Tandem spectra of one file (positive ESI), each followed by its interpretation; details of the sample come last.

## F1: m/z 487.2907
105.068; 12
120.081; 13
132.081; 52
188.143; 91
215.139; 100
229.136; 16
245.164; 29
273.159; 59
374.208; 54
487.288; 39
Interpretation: Ion C26H39N4O5+, likely [M+H]+ of C26H38N4O5; structure open. Estimated probability 0.75. It comes off at 3.0 min.
Fragment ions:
487.288 C26H39N4O5+ precursor
273.159 C16H21N2O2+
245.164 C15H21N2O+
215.139 C10H19N2O3+
188.143 C13H18N+
132.081 C9H10N+
120.081 C8H10N+
105.068 C8H9+

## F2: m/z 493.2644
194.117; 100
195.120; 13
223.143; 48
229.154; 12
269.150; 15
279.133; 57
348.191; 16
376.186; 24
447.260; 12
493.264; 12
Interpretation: Ion C24H37N4O7+, likely [M+H]+ of C24H36N4O7; structure open. Estimated probability 0.87. It comes off at 3.1 min.
Fragment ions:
493.264 C24H37N4O7+ precursor
447.260 C23H35N4O5+ (CH2O2 lost)
376.186 C19H26N3O5+ (C5H11NO2 lost)
348.191 C18H26N3O4+ (C6H11NO3 lost)
279.133 C14H19N2O4+
229.154 C11H21N2O3+
223.143 C12H19N2O2+
194.117 C11H16NO2+

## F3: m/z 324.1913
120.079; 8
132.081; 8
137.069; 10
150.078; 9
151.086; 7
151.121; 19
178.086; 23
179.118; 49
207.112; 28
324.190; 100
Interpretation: Ion C16H26N3O4+, likely [M+H]+ of C16H25N3O4; structure open. This scan alone may not settle the call. Estimated probability 0.83. It comes off at 3.0 min.
Fragment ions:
324.190 C16H26N3O4+ precursor
207.112 C11H15N2O2+ (C5H11NO2 lost)
179.118 C10H15N2O+ (C6H11NO3 lost)
178.086 C10H12NO2+ (C6H14N2O2 lost)
151.121 C9H15N2+ (C7H11NO4 lost)
151.086 C8H11N2O+ (C8H15NO3 lost)
137.069 C7H9N2O+ (C9H17NO3 lost)
132.081 C9H10N+ (C7H16N2O4 lost)
120.079 C8H10N+

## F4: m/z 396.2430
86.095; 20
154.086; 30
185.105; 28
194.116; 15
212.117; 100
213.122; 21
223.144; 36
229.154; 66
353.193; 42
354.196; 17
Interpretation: Low-mass fragments fit 86.095 C5H12N+. No formula scored well. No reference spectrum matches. It comes off at 3.1 min.

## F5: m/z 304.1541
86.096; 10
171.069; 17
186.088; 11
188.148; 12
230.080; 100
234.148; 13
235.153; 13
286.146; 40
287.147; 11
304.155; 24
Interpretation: Best ion formula, uncertain: C17H22NO4+. Estimated probability 0.86. It comes off at 3.1 min.
Fragment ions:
304.155 C17H22NO4+ precursor
286.146 C17H20NO3+ (H2O lost)
234.148 C14H20NO2+ (C3H2O2 lost)
230.080 C13H12NO3+ (C4H10O lost)
86.096 C5H12N+

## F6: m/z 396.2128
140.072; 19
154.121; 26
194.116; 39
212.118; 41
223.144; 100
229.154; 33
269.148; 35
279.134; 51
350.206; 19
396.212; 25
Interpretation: Ion C19H30N3O6+, likely [M+H]+ of C19H29N3O6; structure open. This scan alone may not settle the call. Estimated probability 0.70. It comes off at 3.0 min.
Fragment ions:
396.212 C19H30N3O6+ precursor
350.206 C18H28N3O4+ (CH2O2 lost)
279.134 C14H19N2O4+ (C5H11NO2 lost)
269.148 C13H21N2O4+ (C6H9NO2 lost)
229.154 C11H21N2O3+ (C8H9NO3 lost)
223.144 C12H19N2O2+ (C7H11NO4 lost)
212.118 C13H14N3+ (C6H16O6 lost)
194.116 C11H16NO2+
154.121 C9H16NO+

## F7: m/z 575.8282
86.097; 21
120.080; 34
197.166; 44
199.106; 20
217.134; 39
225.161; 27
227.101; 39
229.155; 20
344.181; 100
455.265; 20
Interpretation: Low-mass fragments fit 86.097 C5H12N+. No formula scored well. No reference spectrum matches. It comes off at 3.1 min.

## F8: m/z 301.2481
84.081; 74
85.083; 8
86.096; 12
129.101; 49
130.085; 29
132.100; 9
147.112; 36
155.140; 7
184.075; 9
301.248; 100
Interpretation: Tentatively Lys-C10:0, CCCCCCCCCC(=O)NC(CCCCN)C(=O)O or a related isomer (C16H32N2O3, [M+H]+). Likely class: Carboxylic acids and derivatives. Estimated probability 0.58. It comes off at 3.0 min.
Fragment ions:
301.248 C16H33N2O3+ precursor
147.112 C6H15N2O2+ (C10H18O lost)
130.085 C6H12NO2+ (C10H21NO lost)
129.101 C6H13N2O+ (C10H20O2 lost)
86.096 C5H12N+
84.081 C5H10N+
Chance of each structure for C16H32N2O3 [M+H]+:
Lys-C10:0, CCCCCCCCCC(=O)NC(CCCCN)C(=O)O (20%)
C10:0 N-Acyl Lysine, CCCCCCCCCC(=O)NCCCCC(N)C(=O)O (3%)
none of these (77%)

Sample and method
Study organism: Escherichia coli
Acquired on: maXis 4G
Preparation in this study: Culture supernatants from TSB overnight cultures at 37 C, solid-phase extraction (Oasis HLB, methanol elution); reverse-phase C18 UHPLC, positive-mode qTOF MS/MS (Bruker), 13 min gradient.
Sample metadata: material: culture supernatant; extract: solid-phase extraction, methanol eluate; medium: tryptic soy broth
Dataset: AMG Bloom Attack
